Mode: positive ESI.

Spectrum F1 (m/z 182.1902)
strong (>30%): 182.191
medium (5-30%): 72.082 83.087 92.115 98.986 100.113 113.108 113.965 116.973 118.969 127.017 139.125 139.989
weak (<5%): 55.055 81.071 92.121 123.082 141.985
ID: Composition C12H24N+; not identified further. Retention 11.5 min.

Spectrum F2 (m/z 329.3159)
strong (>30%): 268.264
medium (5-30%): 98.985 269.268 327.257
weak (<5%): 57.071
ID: [M+H]+ of C19H40N2O2; a weak lead is N,N-dimethyl-3-(tetradecanoylamino)propan-1-amine oxide, CCCCCCCCCCCCCC(=O)NCCC[N+](C)(C)[O-] or something close to it. Class: Fatty Acyls. (p = 0.54). Retention 11.5 min.
Possible structures for C19H40N2O2 [M+H]+ (probability): N,N-dimethyl-3-(tetradecanoylamino)propan-1-amine oxide, CCCCCCCCCCCCCC(=O)NCCC[N+](C)(C)[O-]: 0.54; none of these: 0.46
Annotated peaks: 57.071: C4H9+; 268.264: C17H34NO+ (C2H7NO lost)

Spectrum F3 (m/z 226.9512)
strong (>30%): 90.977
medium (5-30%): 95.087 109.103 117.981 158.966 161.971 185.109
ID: Reads as salt cluster ion (C3H3O6Na4+). (p = 0.97). Retention 11.5 min.

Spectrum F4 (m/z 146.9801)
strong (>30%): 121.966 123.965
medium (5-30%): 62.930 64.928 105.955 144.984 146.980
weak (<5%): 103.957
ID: Likely inorganic or metal-containing ion. (p = 0.80). Retention 11.5 min.

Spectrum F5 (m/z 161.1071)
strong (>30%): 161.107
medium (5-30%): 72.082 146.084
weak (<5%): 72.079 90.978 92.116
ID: Ion C10H13N2+, likely [M+H]+ of C10H12N2; structure open. (p = 0.85). Retention 11.6 min.
Possible structures (probability): 1,2,3-trimethylpyrrolo[1,2-a]pyrazin-2-ium, Cc1cn2cccc2c(C)[n+]1C as [M]+: 0.09; 2,5,6-Trimethylbenzimidazole, Cc1nc2cc(C)c(C)cc2[nH]1 as [M+H]+: 0.05; 6,7-dimethyl-1,4-dihydroquinoxaline, Cc1cc2c(cc1C)NC=CN2 as [M+H]+: 0.04; none of these: 0.82
Annotated peaks: 72.082: C4H10N+ (C6H3N lost); 161.107: precursor

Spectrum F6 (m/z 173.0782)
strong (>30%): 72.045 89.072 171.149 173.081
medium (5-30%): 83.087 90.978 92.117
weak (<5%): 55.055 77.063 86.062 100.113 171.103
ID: Tentative composition C6H14NaO4+. Another ion of the same compound would help confirm this. Much of the strong signal is not assigned to this ion. Retention 11.6 min.

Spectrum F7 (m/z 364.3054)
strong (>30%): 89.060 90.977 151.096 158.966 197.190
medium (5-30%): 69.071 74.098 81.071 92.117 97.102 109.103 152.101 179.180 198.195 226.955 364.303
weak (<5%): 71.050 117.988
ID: Ion C19H42NO5+, likely [M+NH4]+ of C19H38O5; structure open. (p = 0.78). Retention 11.6 min.
Annotated peaks: 69.071: C5H9+; 71.050: C4H7O+; 81.071: C6H9+; 97.102: C7H13+; 109.103: C8H13+; 151.096: C6H15O4+; 179.180: C13H23+; 197.190: C13H25O+; 364.303: precursor

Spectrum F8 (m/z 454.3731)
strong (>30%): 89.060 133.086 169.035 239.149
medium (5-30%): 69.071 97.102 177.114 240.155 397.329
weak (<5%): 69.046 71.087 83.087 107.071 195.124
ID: [M+NH4]+ of C23H48O7; a weak lead is CCCCCCCCCCCOCCOCCOCCOCCOCCOCCO or something close to it. (p = 0.52). Retention 11.6 min.
Annotated peaks: 69.071: C5H9+; 71.087: C5H11+; 83.087: C6H11+; 89.060: C4H9O2+; 97.102: C7H13+; 107.071: C4H11O3+; 133.086: C6H13O3+; 169.035: C4H9O7+; 177.114: C8H17O4+; 195.124: C8H19O5+; 239.149: C10H23O6+

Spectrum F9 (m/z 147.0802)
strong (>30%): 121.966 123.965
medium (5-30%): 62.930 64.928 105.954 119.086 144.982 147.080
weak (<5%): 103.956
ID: Likely inorganic or metal-containing ion. (p = 0.80). Retention 11.6 min.

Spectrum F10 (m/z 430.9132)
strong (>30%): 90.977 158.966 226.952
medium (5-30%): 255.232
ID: Likely inorganic or metal-containing ion. (p = 0.80). Retention 11.7 min.

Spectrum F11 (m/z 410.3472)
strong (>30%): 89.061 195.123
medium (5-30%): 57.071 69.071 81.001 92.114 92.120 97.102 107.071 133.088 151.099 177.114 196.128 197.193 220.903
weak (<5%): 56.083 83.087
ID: Ion C21H48NO6+, likely [M+NH4]+ of C21H44O6; structure open. (p = 0.81). Retention 11.7 min.
Annotated peaks: 57.071: C4H9+; 69.071: C5H9+; 83.087: C6H11+; 97.102: C7H13+; 107.071: C4H11O3+; 151.099: C6H15O4+; 195.123: C8H19O5+

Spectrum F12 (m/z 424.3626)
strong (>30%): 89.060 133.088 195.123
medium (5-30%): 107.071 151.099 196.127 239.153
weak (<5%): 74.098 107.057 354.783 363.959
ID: [M+NH4]+ of C22H46O6; a weak lead is Laureth-5, CCCCCCCCCCCCOCCOCCOCCOCCOCCO or something close to it. (p = 0.61). Retention 11.7 min.
Possible structures for C22H46O6 [M+NH4]+ (probability): Laureth-5, CCCCCCCCCCCCOCCOCCOCCOCCOCCO: 0.37; CCCCCCCCCCC(C)OCCOCCOCCOCCOCCO: 0.16; none of these: 0.47
Annotated peaks: 107.071: C4H11O3+; 195.123: C8H19O5+

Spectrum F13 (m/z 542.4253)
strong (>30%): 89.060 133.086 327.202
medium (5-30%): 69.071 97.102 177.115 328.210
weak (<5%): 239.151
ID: Ion C27H60NO9+, likely [M+NH4]+ of C27H56O9; structure open. (p = 0.81). Retention 11.7 min.
Possible structures for C27H56O9 [M+NH4]+ (probability): CCCCCCCCCCCOCCOCCOCCOCCOCCOCCOCCOCCO: 0.13; none of these: 0.87
Annotated peaks: 69.071: C5H9+; 89.060: C4H9O2+; 97.102: C7H13+; 133.086: C6H13O3+; 239.151: C10H23O6+; 327.202: C14H31O8+

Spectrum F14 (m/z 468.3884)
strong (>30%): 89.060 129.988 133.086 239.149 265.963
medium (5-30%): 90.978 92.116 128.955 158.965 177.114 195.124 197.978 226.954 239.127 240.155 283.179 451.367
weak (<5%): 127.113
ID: [M+NH4]+ of C24H50O7; a weak lead is Hexaethylene glycol monododecyl ether, CCCCCCCCCCCCOCCOCCOCCOCCOCCOCCO or something close to it. A better scan would help confirm this. (p = 0.51). Retention 11.7 min.
Possible structures for C24H50O7 [M+NH4]+ (probability): OCCCCCCCCCCCCCCOCCOCCOCCOCCOCCO (in silico): 0.07; CCCCCCCCCCCCC(O)COCCOCCOCCOCCOCCO: 0.05; Hexaethylene glycol monododecyl ether, CCCCCCCCCCCCOCCOCCOCCOCCOCCOCCO: 0.03; none of these: 0.85
Annotated peaks: 127.113: C8H15O+; 195.124: C8H19O5+; 239.149: C10H23O6+; 451.367: C24H51O7+ (NH3 lost)

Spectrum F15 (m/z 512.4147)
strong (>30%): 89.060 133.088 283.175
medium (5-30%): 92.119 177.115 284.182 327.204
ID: Ion C26H58NO8+, likely [M+NH4]+ of C26H54O8; structure open. (p = 0.82). Retention 11.7 min.
Possible structures for C26H54O8 [M+NH4]+ (probability): CCCCCCCCCCCCC(O)COCCOCCOCCOCCOCCOCCO: 0.05; Dodecylheptaglycol, CCCCCCCCCCCCOCCOCCOCCOCCOCCOCCOCCO: 0.05; none of these: 0.90
Annotated peaks: 89.060: C4H9O2+; 133.088: C6H13O3+; 283.175: C12H27O7+; 327.204: C14H31O8+

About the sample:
Species named by the depositors: Law enforcement seizures, Powder
Preparation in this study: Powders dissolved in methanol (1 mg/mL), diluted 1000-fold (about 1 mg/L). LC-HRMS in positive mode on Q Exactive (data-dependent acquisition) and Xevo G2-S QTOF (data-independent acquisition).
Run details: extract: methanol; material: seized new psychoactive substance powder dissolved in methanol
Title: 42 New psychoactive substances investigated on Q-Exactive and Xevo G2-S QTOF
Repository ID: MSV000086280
